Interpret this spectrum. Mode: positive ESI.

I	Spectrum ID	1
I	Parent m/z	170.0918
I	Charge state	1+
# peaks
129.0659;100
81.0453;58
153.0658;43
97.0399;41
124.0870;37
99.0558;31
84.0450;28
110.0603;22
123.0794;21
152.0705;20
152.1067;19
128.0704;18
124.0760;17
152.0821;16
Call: Mass differences fit NH3 to 153.0658, H2O to 152.0821, CH2O2 to 124.0870. Fragments with one fitting formula: 153.0658 C7H9N2O2+, 152.0821 C7H10N3O+, 129.0659 C5H9N2O2+, 128.0704 C6H10NO2+, 124.0870 C6H10N3+, 124.0760 C7H10NO+, 110.0603 C6H8NO+, 99.0558 C4H7N2O+, 97.0399 C4H5N2O+. Elutes at 23.1 min. Collision energy 30.

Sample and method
Species: Mus musculus
Mass spectrometer: Thermo Q Exactive HF-X Orbitrap
Extract: acetonitrile/methanol/water 4/4/2
Method: HILIC positive mode
Material: Liver
Genotype: wild type
Treatment: fed (control)
Dataset: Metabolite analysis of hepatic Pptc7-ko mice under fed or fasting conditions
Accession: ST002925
